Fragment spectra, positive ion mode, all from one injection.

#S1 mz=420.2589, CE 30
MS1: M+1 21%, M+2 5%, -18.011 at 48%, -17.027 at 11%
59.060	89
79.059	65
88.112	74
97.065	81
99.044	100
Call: Tentative composition C20H38NO8+. Estimated probability 0.64. RT = 778 s.
Peaks: m/z 99.044 C5H7O2+; m/z 97.065 C6H9O+; m/z 88.112 C5H14N+

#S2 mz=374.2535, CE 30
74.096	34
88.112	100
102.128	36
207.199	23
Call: Tentative composition C19H36NO6+. Estimated probability 0.57. The spectrum may be mixed. RT = 780 s.
Peaks: m/z 102.128 C6H16N+; m/z 88.112 C5H14N+; m/z 74.096 C4H12N+

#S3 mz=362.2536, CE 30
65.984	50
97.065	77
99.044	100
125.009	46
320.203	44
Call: Tentative composition C18H36NO6+. A better scan would help confirm this. Estimated probability 0.88. The spectrum may be mixed. RT = 781 s.
Peaks: m/z 125.009 C2H5O6+; m/z 99.044 C5H7O2+; m/z 97.065 C6H9O+

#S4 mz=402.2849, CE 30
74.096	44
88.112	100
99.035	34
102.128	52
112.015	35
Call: Tentative composition C21H40NO6+. A better scan would help confirm this. Estimated probability 0.82. The spectrum may be mixed. RT = 782 s.
Peaks: m/z 112.015 C5H4O3+•; m/z 102.128 C6H16N+; m/z 88.112 C5H14N+; m/z 74.096 C4H12N+

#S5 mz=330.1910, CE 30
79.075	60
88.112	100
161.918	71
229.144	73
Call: Tentative composition C16H28NO6+. Estimated probability 0.68. The spectrum may be mixed. RT = 782 s.
Peaks: m/z 229.144 C12H21O4+; m/z 88.112 C5H14N+
Chance of each structure for C16H27NO6 [M+H]+: Gabapentin enacarbil, CC(OC(=O)NCC1(CC(=O)O)CCCCC1)OC(=O)C(C)C, p=26%; none of these, p=74%

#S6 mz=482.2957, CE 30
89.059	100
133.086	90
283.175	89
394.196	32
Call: Tentative composition C22H44NO10+. Estimated probability 0.50. The spectrum may be mixed. RT = 779 s.
Peaks: m/z 283.175 C12H27O7+; m/z 133.086 C6H13O3+; m/z 89.059 C4H9O2+

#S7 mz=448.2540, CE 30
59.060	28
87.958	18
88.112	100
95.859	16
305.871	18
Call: By mass alone: 88.112 C5H14N+, 59.060 C2H7N2+. The spectrum may be mixed. RT = 782 s

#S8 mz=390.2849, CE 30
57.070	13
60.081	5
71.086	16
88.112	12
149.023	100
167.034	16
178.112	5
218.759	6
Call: Tentative composition C20H40NO6+. Another ion of the same compound would help confirm this. Estimated probability 0.79. The spectrum may be mixed. RT = 782 s.
Peaks: m/z 167.034 C8H7O4+; m/z 149.023 C8H5O3+; m/z 88.112 C5H14N+; m/z 71.086 C5H11+; m/z 60.081 C3H10N+; m/z 57.070 C4H9+

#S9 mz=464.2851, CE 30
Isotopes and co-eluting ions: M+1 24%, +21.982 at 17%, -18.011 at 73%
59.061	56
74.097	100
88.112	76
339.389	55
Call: Tentative composition C22H42NO9+. Another ion of the same compound would help confirm this. Estimated probability 0.64. RT = 783 s.
Peaks: m/z 88.112 C5H14N+; m/z 74.097 C4H12N+

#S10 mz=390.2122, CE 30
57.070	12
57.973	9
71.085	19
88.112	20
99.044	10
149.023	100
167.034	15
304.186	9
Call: By mass alone: 99.044 C5H7O2+, 88.112 C5H14N+, 71.085 C5H11+, 57.070 C4H9+. The spectrum may be mixed. RT = 781 s

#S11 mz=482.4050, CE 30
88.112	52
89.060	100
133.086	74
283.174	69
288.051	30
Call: Ion formula C25H56NO7+; adduct and structure open. Likely class: Organooxygen compounds. A better scan would help confirm this. Estimated probability 0.96. The spectrum may be mixed. RT = 780 s.
Peaks: m/z 283.174 C12H27O7+

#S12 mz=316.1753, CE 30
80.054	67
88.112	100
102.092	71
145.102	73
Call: Tentative composition C15H26NO6+. A better scan would help confirm this. Estimated probability 0.87. The spectrum may be mixed. RT = 779 s.
Peaks: m/z 145.102 C11H13+; m/z 102.092 C5H12NO+; m/z 88.112 C5H14N+

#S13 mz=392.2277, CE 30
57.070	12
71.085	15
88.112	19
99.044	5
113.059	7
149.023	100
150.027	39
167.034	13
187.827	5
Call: Tentative composition C18H34NO8+. This spectrum alone may not be enough to confirm it. Estimated probability 0.73. The spectrum may be mixed. RT = 779 s.
Peaks: m/z 167.034 C8H7O4+; m/z 149.023 C8H5O3+; m/z 113.059 C6H9O2+; m/z 99.044 C5H7O2+; m/z 71.085 C5H11+; m/z 57.070 C4H9+

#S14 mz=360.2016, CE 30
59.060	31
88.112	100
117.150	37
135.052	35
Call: Tentative composition C17H30NO7+. Another ion of the same compound would help confirm this. Estimated probability 0.87. The spectrum may be mixed. RT = 780 s.
Peaks: m/z 88.112 C5H14N+

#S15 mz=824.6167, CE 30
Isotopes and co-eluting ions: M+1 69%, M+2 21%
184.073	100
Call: Tentative composition C47H87NO8P+. Likely class: Glycerophospholipids. Estimated probability 0.87. RT = 780 s.
Peaks: m/z 184.073 C5H15NO4P+

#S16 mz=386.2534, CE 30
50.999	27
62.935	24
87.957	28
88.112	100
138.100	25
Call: Tentative composition C20H36NO6+. A better scan would help confirm this. Much of the strong signal is not assigned to this ion. The spectrum may be mixed. RT = 782 s

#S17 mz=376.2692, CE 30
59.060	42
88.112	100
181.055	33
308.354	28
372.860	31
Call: Tentative composition C19H38NO6+. Another ion of the same compound would help confirm this. Much of the strong signal is not assigned to this ion. The spectrum may be mixed. RT = 779 s

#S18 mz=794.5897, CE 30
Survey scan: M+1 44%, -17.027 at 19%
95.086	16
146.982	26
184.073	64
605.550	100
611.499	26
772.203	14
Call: Ion formula C42H85NO10P+; adduct and structure open. A better scan would help confirm this. Estimated probability 0.96. RT = 783 s.
Peaks: m/z 611.499 C33H72O7P+; m/z 605.550 C39H73O4+; m/z 184.073 C5H15NO4P+; m/z 95.086 C7H11+

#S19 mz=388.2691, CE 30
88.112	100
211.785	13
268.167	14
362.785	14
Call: Tentative composition C20H38NO6+. Another ion of the same compound would help confirm this. Estimated probability 0.78. The spectrum may be mixed. RT = 779 s.
Peaks: m/z 268.167 C15H24O4+•; m/z 88.112 C5H14N+

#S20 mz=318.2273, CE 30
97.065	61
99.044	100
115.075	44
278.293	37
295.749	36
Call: Tentative composition C16H32NO5+. A better scan would help confirm this. Estimated probability 0.82. The spectrum may be mixed. RT = 779 s.
Peaks: m/z 115.075 C6H11O2+; m/z 99.044 C5H7O2+; m/z 97.065 C6H9O+

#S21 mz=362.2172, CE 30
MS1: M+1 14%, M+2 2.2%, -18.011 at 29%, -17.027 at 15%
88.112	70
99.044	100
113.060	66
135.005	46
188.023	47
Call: Tentative composition C17H32NO7+. A better scan would help confirm this. Estimated probability 0.88. RT = 783 s.
Peaks: m/z 113.060 C6H9O2+; m/z 99.044 C5H7O2+

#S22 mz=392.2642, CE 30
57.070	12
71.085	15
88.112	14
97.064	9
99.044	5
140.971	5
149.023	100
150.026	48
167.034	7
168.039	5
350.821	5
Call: Tentative composition C19H38NO7+. Another ion of the same compound would help confirm this. Estimated probability 0.77. The spectrum may be mixed. RT = 783 s.
Peaks: m/z 167.034 C8H7O4+; m/z 149.023 C8H5O3+; m/z 99.044 C5H7O2+; m/z 97.064 C6H9O+; m/z 88.112 C5H14N+; m/z 71.085 C5H11+; m/z 57.070 C4H9+

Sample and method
Organism or sample type: Caenorhabditis elegans
MS platform: Thermo Orbitrap ID-X Tribrid
Medium: NGM plates with OP50, 51 mM NaCl
Method: positive mode lipidomics, C18
Genotype: osm-8(dr170) mutant
Time: day 1 adult
Material: whole worms (day 1 adults)
Run details: sample source: C.Elegans tissue
Project: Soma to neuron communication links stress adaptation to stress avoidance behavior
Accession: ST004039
